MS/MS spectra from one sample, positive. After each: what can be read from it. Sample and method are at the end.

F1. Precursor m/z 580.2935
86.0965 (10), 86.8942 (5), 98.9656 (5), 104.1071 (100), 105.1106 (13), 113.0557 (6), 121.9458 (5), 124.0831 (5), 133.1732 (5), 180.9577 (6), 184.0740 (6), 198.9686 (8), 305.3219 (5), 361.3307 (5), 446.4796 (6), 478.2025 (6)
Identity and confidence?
Small ions: 104.1071 C5H14NO+, 86.0965 C5H12N+. No formula scored well. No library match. RT 317 s.

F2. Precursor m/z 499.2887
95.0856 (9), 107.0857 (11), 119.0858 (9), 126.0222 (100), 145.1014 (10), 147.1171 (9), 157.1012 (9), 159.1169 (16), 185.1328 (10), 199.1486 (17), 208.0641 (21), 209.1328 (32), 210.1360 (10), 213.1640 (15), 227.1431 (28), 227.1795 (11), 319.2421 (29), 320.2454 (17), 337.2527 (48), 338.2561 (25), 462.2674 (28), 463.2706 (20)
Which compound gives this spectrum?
Small ions: 159.1169 C12H15+, 157.1012 C12H13+, 147.1171 C11H15+, 145.1014 C11H13+, 119.0858 C9H11+, 107.0857 C8H11+, 95.0856 C7H11+. No formula scored well. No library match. RT 215 s.

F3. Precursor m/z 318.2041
59.9661 (3), 60.0449 (9, C2H6NO+), 62.9355 (4), 70.0655 (9, C4H8N+), 72.0812 (18, C4H10N+), 74.0967 (20, C4H12N+), 86.0966 (24, C5H12N+), 87.0555 (17, C3H7N2O+), 97.0650 (4, C6H9O+), 104.9431 (4), 114.0916 (8, C6H12NO+), 117.9426 (4), 120.0810 (11, C8H10N+), 123.0806 (7, C8H11O+), 132.1022 (10, C6H14NO2+), 159.1129 (100, C7H15N2O2+), 160.1163 (5), 173.1287 (50, C8H17N2O2+), 187.1082 (19, C8H15N2O3+), 188.0710 (12), 201.1241 (8, C9H17N2O3+), 245.0922 (5)
Best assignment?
[M+H]+ of C14H27N3O5; a weak lead is Ser-Val-Leu, CC(C)CC(NC(=O)C(NC(=O)C(N)CO)C(C)C)C(=O)O or something close to it. RT 119 s.
Ranked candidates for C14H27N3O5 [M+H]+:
- Ser-Val-Ile, CCC(C)C(NC(=O)C(NC(=O)C(N)CO)C(C)C)C(=O)O, p=20%
- Ser-Val-Leu, CC(C)CC(NC(=O)C(NC(=O)C(N)CO)C(C)C)C(=O)O, p=15%
- Ser-Leu-Val, CC(C)CC(NC(=O)C(N)CO)C(=O)NC(C(=O)O)C(C)C, p=7%
- something else, p=58%

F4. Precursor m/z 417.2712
70.0656 (9, C4H8N+), 72.0811 (16, C4H10N+), 77.9843 (4), 84.0808 (4), 86.0966 (100, C5H12N+), 87.0554 (4, C3H7N2O+), 87.1000 (5), 111.0443 (5, C6H7O2+), 116.0710 (4), 129.0549 (9, C6H9O3+), 143.1183 (9, C7H15N2O+), 147.0653 (4), 159.1130 (36, C7H15N2O2+), 171.1134 (5, C8H15N2O2+), 187.1081 (22, C8H15N2O3+), 187.1439 (4, C9H19N2O2+), 188.1119 (4), 189.1241 (4, C8H17N2O3+), 201.1124 (6, C10H17O4+), 231.1708 (27, C11H23N2O3+), 232.1740 (3), 300.1921 (7, C14H26N3O4+)
Best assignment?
Likely formula C19H36N4O6 ([M+H]+, ion C19H37N4O6+). RT 151 s.

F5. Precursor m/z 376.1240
60.0450 (5), 72.0812 (14), 81.8955 (5), 86.0943 (5), 86.0965 (27), 87.0999 (5), 111.8483 (6), 148.0608 (12), 155.1187 (5), 165.0549 (100, C9H9O3+), 166.0584 (17), 183.0656 (62, C9H11O4+), 201.1236 (31), 207.0667 (6), 219.8265 (5), 229.1181 (9), 273.1319 (7), 325.8621 (7), 346.1195 (6)
Annotation?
Composition C15H22NO10+; not identified further. Likely class: Organooxygen compounds. This scan alone may not settle the call. RT 44 s.

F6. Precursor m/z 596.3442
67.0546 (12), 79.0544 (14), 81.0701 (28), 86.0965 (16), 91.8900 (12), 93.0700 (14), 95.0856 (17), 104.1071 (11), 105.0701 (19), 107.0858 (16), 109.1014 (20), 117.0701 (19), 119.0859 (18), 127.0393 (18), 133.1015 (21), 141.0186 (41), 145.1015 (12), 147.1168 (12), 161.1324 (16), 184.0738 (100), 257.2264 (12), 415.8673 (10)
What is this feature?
Formula candidates: C31H50NO10+ (score 0.71, explains 96%). Assuming C31H50NO10+: fragment formulas: 257.2264 C19H29+, 161.1324 C12H17+, 147.1168 C11H15+, 145.1015 C11H13+, 141.0186 C6H5O4+, 133.1015 C10H13+, 127.0393 C6H7O3+, 119.0859 C9H11+, 117.0701 C9H9+, 109.1014 C8H13+, 107.0858 C8H11+, 105.0701 C8H9+, 95.0856 C7H11+, 93.0700 C7H9+, 81.0701 C6H9+, 79.0544 C6H7+, 67.0546 C5H7+. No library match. RT 325 s.

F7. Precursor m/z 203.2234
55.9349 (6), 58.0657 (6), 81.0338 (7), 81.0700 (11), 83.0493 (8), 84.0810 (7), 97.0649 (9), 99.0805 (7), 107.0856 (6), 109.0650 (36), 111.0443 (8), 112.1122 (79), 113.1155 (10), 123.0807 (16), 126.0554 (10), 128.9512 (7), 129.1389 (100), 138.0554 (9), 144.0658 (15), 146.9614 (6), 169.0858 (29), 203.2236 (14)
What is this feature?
[M+H]+ of C10H26N4; best candidate, uncertain: Spermine, NCCCNCCCCNCCCN. Much of the strong signal is not assigned to this ion. RT 126 s.

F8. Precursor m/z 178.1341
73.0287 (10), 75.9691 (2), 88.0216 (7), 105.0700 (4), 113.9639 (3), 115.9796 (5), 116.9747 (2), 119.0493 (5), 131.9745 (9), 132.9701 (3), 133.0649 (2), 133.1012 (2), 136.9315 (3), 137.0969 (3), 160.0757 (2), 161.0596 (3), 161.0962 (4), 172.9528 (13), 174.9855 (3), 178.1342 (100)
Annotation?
Best ion formula, uncertain: C10H16N3+. Another ion of the same compound would help confirm this. RT 70 s.

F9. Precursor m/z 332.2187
51.0165 (3), 69.0703 (3), 72.0811 (16, C4H10N+), 84.0809 (9, C5H10N+), 86.0966 (100, C5H12N+), 87.1000 (6), 91.8893 (3), 95.9754 (3), 127.0871 (5, C6H11N2O+), 130.0866 (7, C6H12NO2+), 132.1022 (24, C6H14NO2+), 142.0867 (5, C7H12NO2+), 148.8501 (3), 155.0819 (4), 157.2033 (3), 185.1653 (6, C10H21N2O+), 187.1082 (41, C8H15N2O3+), 199.1809 (26, C11H23N2O+), 200.1845 (4), 202.8160 (3), 215.1031 (6, C9H15N2O4+), 227.1756 (15, C12H23N2O2+)
What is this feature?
Likely formula C15H29N3O5 ([M+H]+, ion C15H30N3O5+). This scan alone may not settle the call. RT 57 s.
Ranked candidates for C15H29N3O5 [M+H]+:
- Ile-Ile-Ser, CCC(C)C(N)C(=O)NC(C(=O)NC(CO)C(=O)O)C(C)CC, p=8%
- Ile-Leu-Ser, CCC(C)C(N)C(=O)NC(CC(C)C)C(=O)NC(CO)C(=O)O, p=6%
- Leu-Ile-Ser, CCC(C)C(NC(=O)C(N)CC(C)C)C(=O)NC(CO)C(=O)O, p=5%
- Leu-Leu-Ser, CC(C)CC(N)C(=O)NC(CC(C)C)C(=O)NC(CO)C(=O)O, p=4%
- something else, p=77%

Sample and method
Sample origin: Mus musculus
Instrument: Q Exactive
Study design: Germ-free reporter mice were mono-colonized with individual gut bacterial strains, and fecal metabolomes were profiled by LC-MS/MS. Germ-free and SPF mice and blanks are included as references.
Treatment: mono-colonized with Collinsella aerofaciens
Material: feces
Study: Mono-Colonized GF Reporter Mice
